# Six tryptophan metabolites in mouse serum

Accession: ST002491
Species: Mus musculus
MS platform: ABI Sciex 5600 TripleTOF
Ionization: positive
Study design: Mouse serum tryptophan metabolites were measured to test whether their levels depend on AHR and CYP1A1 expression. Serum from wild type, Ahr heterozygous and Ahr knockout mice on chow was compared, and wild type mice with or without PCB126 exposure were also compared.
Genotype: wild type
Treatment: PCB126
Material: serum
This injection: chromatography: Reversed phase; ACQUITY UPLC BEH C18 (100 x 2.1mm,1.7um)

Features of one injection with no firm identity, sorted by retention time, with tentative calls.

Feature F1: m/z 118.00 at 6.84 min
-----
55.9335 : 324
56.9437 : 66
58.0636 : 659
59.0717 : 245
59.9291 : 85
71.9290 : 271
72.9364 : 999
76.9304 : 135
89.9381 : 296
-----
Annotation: Reads as inorganic or metal-containing ion.

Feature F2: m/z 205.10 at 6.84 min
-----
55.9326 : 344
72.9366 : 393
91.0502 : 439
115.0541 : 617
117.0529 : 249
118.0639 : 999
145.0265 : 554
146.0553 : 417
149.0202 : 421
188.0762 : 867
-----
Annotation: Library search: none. No confident formula.

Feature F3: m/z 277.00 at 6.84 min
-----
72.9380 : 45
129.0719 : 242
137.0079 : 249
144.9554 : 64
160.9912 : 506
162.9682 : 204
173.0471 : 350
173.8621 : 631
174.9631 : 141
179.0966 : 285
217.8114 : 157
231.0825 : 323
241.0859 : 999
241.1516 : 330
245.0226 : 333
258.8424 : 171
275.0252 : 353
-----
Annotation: Reads as inorganic or metal-containing ion. This scan alone may not settle the call.

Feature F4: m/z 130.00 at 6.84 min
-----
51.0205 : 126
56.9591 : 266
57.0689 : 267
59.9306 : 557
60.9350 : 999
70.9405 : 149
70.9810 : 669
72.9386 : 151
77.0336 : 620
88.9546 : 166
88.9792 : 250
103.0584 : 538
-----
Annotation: Reads as inorganic or metal-containing ion. This scan alone may not settle the call.

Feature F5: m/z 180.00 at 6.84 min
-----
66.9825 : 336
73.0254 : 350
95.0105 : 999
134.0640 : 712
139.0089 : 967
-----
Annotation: Reads as inorganic or metal-containing ion. This scan alone may not settle the call.

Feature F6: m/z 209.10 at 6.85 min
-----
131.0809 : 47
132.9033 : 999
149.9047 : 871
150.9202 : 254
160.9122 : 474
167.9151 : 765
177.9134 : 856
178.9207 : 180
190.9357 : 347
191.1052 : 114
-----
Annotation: Reads as inorganic or metal-containing ion.

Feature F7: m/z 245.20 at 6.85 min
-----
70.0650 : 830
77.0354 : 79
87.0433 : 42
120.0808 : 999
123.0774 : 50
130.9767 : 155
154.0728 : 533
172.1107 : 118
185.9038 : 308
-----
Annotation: Reads as inorganic or metal-containing ion. This scan alone may not settle the call.

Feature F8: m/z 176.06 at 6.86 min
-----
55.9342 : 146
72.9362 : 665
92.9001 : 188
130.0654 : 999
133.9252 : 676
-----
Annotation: Reads as inorganic or metal-containing ion. This scan alone may not settle the call.

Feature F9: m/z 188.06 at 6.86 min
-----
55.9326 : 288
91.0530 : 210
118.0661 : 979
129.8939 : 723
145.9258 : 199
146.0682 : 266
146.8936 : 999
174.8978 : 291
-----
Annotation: Reads as inorganic or metal-containing ion. This scan alone may not settle the call.

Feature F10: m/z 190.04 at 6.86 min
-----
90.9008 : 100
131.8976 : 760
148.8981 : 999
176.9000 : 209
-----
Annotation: Reads as inorganic or metal-containing ion. This scan alone may not settle the call.

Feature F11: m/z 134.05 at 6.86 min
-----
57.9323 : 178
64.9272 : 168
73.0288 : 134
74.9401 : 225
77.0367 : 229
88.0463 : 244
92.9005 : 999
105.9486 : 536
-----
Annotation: Reads as inorganic or metal-containing ion. This scan alone may not settle the call. The spectrum may be mixed.

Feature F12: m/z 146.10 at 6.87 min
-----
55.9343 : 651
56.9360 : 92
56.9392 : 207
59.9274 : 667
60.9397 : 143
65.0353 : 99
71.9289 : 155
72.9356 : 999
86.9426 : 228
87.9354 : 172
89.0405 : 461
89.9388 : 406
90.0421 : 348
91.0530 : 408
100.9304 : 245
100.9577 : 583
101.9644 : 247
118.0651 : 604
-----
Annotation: Reads as inorganic or metal-containing ion. This scan alone may not settle the call.

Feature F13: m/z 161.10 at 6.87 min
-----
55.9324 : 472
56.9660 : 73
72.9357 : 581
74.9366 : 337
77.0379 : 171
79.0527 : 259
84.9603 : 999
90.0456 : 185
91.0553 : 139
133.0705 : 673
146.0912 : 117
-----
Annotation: Reads as inorganic or metal-containing ion. This scan alone may not settle the call.

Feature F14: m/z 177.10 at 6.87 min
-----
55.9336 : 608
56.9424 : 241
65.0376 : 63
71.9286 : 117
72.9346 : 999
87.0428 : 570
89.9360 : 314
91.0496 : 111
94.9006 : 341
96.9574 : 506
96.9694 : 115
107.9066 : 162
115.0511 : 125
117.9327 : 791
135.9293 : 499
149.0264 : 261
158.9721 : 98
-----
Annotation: Reads as inorganic or metal-containing ion.

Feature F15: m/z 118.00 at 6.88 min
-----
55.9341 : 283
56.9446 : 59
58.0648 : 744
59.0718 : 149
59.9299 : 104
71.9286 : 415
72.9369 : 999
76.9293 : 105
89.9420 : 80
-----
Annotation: Reads as inorganic or metal-containing ion.

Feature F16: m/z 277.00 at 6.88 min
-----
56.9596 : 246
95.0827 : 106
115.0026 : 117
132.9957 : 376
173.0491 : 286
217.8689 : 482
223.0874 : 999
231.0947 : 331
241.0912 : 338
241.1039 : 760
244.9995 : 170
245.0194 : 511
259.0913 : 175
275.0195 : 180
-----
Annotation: Reads as inorganic or metal-containing ion. This scan alone may not settle the call.

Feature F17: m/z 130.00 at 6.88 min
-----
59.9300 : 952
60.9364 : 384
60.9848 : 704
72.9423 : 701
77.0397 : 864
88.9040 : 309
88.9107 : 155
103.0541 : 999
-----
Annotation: Reads as inorganic or metal-containing ion.

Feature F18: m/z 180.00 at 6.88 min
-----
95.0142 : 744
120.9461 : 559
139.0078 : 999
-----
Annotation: Reads as inorganic or metal-containing ion. This scan alone may not settle the call.

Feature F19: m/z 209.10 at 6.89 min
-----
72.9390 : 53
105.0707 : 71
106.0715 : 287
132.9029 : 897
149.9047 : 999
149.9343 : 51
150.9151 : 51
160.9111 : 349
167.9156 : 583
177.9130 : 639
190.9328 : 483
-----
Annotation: Reads as inorganic or metal-containing ion.
